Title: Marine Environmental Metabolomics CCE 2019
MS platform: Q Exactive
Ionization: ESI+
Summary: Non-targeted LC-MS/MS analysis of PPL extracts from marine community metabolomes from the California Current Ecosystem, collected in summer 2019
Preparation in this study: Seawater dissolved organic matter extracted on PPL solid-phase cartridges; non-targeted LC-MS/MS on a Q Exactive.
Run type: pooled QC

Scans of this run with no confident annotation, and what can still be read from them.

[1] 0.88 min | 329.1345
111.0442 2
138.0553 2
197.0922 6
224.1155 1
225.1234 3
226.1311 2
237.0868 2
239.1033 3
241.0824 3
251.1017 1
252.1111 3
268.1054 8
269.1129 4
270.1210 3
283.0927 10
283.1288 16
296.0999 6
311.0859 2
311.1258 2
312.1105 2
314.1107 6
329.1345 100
Likely formula C14H20N2O7 ([M+H]+, ion C14H21N2O7+).

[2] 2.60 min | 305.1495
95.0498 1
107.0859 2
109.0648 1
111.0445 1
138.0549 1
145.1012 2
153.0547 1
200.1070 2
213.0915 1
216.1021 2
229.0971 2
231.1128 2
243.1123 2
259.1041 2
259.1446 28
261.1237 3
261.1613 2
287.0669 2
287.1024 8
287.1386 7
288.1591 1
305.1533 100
Neutral losses: CH2O2 to 259.1446. Tentative formulas, best first: C16H21N2O4+, score 0.92. Top candidate: [M+H]+ of C16H20N2O4. If C16H21N2O4+: assigned ions: 261.1613 C15H21N2O2+, 261.1237 C14H17N2O3+, 259.1446 C15H19N2O2+, 231.1128 C13H15N2O2+, 229.0971 C13H13N2O2+, 216.1021 C13H14NO2+, 213.0915 C14H13O2+, 200.1070 C13H14NO+, 153.0547 C8H9O3+, 138.0549 C7H8NO2+, 111.0445 C6H7O2+, 109.0648 C7H9O+, 107.0859 C8H11+, 95.0498 C6H7O+.

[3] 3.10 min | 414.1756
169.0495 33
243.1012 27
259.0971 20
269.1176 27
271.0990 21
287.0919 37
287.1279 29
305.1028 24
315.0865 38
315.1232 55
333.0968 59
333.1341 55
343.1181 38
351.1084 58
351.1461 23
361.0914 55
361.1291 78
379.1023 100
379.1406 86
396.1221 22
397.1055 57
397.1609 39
Likely formula C19H24O9 ([M+NH4]+, ion C19H28NO9+). Estimated probability 0.95.
Peak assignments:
- 169.0495 = C8H9O4+
- 269.1176 = C17H17O3+
- 287.0919 = C16H15O5+
- 287.1279 = C17H19O4+
- 305.1028 = C16H17O6+
- 315.0865 = C17H15O6+ loss of C2H13NO3
- 315.1232 = C18H19O5+ loss of CH9NO4
- 333.1341 = C18H21O6+ loss of CH7NO3
- 343.1181 = C19H19O6+ loss of H9NO3
- 351.1084 = C17H19O8+ loss of C2H9NO
- 351.1461 = C18H23O7+ loss of CH5NO2
- 361.1291 = C19H21O7+ loss of 2 H2O + NH3
- 379.1406 = C19H23O8+ loss of H2O + NH3

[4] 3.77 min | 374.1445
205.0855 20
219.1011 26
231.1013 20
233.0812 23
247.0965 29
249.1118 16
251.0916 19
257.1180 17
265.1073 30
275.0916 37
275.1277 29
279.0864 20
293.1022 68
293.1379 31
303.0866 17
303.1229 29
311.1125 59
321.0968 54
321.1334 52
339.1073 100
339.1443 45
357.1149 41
Likely formula C16H20O9 ([M+NH4]+, ion C16H24NO9+).

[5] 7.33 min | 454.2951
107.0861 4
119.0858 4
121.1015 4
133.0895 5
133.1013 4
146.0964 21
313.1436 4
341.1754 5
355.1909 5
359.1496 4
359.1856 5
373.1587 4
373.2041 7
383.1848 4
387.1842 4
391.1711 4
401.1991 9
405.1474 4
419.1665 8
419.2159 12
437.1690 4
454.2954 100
Tentative composition C28H40NO4+.

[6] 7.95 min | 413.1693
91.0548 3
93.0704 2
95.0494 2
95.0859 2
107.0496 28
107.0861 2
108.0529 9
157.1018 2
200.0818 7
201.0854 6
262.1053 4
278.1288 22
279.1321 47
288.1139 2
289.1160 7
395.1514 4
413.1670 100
Fragments with one fitting formula: 107.0861 C8H11+, 107.0496 C7H7O+, 91.0548 C7H7+.

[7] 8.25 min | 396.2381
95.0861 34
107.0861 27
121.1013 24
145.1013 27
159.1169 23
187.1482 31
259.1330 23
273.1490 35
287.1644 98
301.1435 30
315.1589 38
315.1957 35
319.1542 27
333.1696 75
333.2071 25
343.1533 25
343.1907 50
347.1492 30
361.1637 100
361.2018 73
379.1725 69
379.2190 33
Likely formula C21H30O6 ([M+NH4]+, ion C21H34NO6+). Estimated probability 0.97.
Peak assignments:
- 95.0861 = C7H11+
- 107.0861 = C8H11+
- 121.1013 = C9H13+
- 159.1169 = C12H15+
- 187.1482 = C14H19+
- 287.1644 = C18H23O3+
- 315.1957 = C20H27O3+ loss of CH7NO3
- 319.1542 = C18H23O5+ loss of C3H11NO
- 333.2071 = C20H29O4+ loss of CH5NO2
- 343.1907 = C21H27O4+ loss of 2 H2O + NH3
- 361.2018 = C21H29O5+ loss of H2O + NH3

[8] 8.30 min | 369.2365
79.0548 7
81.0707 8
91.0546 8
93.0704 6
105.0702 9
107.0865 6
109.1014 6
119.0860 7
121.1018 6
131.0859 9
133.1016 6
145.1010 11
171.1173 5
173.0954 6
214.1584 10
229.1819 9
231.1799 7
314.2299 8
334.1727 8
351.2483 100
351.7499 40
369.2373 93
Fragments with one fitting formula: 171.1173 C13H15+, 131.0859 C10H11+, 121.1018 C9H13+, 119.0860 C9H11+, 109.1014 C8H13+, 107.0865 C8H11+, 105.0702 C8H9+, 93.0704 C7H9+, 91.0546 C7H7+, 81.0707 C6H9+, 79.0548 C6H7+.

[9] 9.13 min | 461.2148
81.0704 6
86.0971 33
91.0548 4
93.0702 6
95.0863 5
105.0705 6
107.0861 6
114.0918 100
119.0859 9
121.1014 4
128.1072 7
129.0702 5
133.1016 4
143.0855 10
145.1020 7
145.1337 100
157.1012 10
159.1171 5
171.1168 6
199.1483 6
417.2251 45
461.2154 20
Fragments with one fitting formula: 157.1012 C12H13+, 145.1337 C7H17N2O+, 129.0702 C10H9+, 128.1072 C7H14NO+, 119.0859 C9H11+, 114.0918 C6H12NO+, 107.0861 C8H11+, 105.0705 C8H9+, 93.0702 C7H9+, 86.0971 C5H12N+, 81.0704 C6H9+. Often a marker: 86.0971 (leucine or isoleucine immonium); isomers are possible. Tentative formulas, best first: C21H29N6O6+, score 0.43.

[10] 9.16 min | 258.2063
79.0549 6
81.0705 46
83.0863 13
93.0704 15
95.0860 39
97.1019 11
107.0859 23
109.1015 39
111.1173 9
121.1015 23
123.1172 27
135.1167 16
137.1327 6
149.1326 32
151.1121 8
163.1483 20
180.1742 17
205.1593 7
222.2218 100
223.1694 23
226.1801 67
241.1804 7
The ion is C14H28NO3+. Estimated probability 0.99.
Peak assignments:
- 79.0549 = C6H7+
- 81.0705 = C6H9+
- 83.0863 = C6H11+
- 93.0704 = C7H9+
- 95.0860 = C7H11+
- 97.1019 = C7H13+
- 107.0859 = C8H11+
- 109.1015 = C8H13+
- 111.1173 = C8H15+
- 121.1015 = C9H13+
- 123.1172 = C9H15+
- 135.1167 = C10H15+
- 137.1327 = C10H17+
- 149.1326 = C11H17+
- 163.1483 = C12H19+ loss of C2H9NO3
- 205.1593 = C14H21O+ loss of 2 H2O + NH3
- 223.1694 = C14H23O2+ loss of H2O + NH3
- 226.1801 = C13H24NO2+ loss of CH4O
- 241.1804 = C14H25O3+ loss of NH3

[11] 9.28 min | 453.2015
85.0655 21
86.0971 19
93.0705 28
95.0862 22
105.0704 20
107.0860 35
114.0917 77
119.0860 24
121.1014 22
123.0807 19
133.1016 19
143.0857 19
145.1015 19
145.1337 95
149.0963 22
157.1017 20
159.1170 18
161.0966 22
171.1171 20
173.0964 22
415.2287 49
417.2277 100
Fragments with one fitting formula: 171.1171 C13H15+, 159.1170 C12H15+, 157.1017 C12H13+, 149.0963 C10H13O+, 145.1337 C7H17N2O+, 143.0857 C11H11+, 123.0807 C8H11O+, 121.1014 C9H13+, 119.0860 C9H11+, 114.0917 C6H12NO+, 107.0860 C8H11+, 105.0704 C8H9+, 95.0862 C7H11+, 93.0705 C7H9+, 86.0971 C5H12N+, 85.0655 C5H9O+. Often a marker: 86.0971 (leucine or isoleucine immonium); isomers are possible.

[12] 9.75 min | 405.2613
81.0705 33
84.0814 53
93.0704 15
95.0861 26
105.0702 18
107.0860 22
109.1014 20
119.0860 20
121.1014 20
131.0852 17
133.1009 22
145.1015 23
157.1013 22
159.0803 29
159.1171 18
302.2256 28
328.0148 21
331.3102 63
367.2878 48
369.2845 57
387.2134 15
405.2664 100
Fragments with one fitting formula: 159.1171 C12H15+, 157.1013 C12H13+, 121.1014 C9H13+, 119.0860 C9H11+, 109.1014 C8H13+, 107.0860 C8H11+, 105.0702 C8H9+, 95.0861 C7H11+, 93.0704 C7H9+, 84.0814 C5H10N+, 81.0705 C6H9+. Often a marker: 84.0814 (lysine or pipecolate immonium); isomers are possible.

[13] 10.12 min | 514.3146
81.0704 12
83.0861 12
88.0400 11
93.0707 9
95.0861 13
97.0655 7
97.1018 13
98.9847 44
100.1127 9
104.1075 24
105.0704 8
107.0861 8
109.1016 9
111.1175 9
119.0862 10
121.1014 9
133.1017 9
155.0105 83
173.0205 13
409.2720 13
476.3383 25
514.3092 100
Fragments with one fitting formula: 121.1014 C9H13+, 119.0862 C9H11+, 111.1175 C8H15+, 109.1016 C8H13+, 107.0861 C8H11+, 105.0704 C8H9+, 104.1075 C5H14NO+, 100.1127 C6H14N+, 97.1018 C7H13+, 97.0655 C6H9O+, 95.0861 C7H11+, 93.0707 C7H9+, 88.0400 C3H6NO2+, 83.0861 C6H11+, 81.0704 C6H9+. Often a marker: 104.1075 (choline); isomers are possible. Tentative formulas, best first: C23H49NO9P+, score 0.11.

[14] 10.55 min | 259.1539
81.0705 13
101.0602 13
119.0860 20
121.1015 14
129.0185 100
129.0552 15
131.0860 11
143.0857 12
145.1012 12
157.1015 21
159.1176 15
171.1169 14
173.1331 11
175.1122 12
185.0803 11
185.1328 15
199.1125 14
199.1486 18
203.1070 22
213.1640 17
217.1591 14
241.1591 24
Likely formula C13H22O5 ([M+H]+, ion C13H23O5+). This scan alone may not settle the call. Estimated probability 0.88.
Peak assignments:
- 81.0705 = C6H9+
- 101.0602 = C5H9O2+
- 119.0860 = C9H11+
- 121.1015 = C9H13+
- 129.0185 = C5H5O4+
- 129.0552 = C6H9O3+
- 131.0860 = C10H11+
- 143.0857 = C11H11+
- 157.1015 = C12H13+
- 159.1176 = C12H15+
- 175.1122 = C12H15O+ loss of CH8O4
Candidates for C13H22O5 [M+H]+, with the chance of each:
- dibutyl 2-acetylpropanedioate, CCCCOC(=O)C(C(C)=O)C(=O)OCCCC: 0.11
- dibutyl 3-oxopentanedioate, CCCCOC(=O)CC(=O)CC(=O)OCCCC: 0.03
- not listed: 0.86

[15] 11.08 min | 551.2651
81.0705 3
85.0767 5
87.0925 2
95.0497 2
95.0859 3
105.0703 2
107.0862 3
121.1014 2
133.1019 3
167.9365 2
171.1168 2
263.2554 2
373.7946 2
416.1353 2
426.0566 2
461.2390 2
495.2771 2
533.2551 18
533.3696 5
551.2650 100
Likely formula C33H34N4O4 ([M+H]+, ion C33H35N4O4+). Likely class: Tetrapyrroles and derivatives. This scan alone may not settle the call. Estimated probability 0.73.
Peak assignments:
- 81.0705 = C6H9+
- 85.0767 = C4H9N2+
- 87.0925 = C4H11N2+
- 95.0497 = C6H7O+
- 95.0859 = C7H11+
- 105.0703 = C8H9+
- 107.0862 = C8H11+
- 121.1014 = C9H13+
- 171.1168 = C13H15+
- 495.2771 = C31H35N4O2+ loss of C2O2
- 533.2551 = C33H33N4O3+ loss of H2O
- 551.2650 = precursor

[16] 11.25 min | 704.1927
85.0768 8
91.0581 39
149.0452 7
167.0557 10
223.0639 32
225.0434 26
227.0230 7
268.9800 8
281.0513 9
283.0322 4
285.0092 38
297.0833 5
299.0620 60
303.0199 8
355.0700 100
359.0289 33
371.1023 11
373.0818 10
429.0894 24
Reads as siloxane background ion. Estimated probability 0.95.

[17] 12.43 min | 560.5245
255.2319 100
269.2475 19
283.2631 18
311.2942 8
Likely formula C33H66O5 ([M+NH4]+, ion C33H70NO5+). Likely class: Fatty Acyls. Estimated probability 0.75.
Peak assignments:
- 255.2319 = C16H31O2+

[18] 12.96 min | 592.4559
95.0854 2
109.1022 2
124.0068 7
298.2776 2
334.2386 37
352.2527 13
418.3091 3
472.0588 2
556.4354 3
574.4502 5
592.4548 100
The ion is C33H63NNaO6+. Another ion of the same compound would help confirm this.
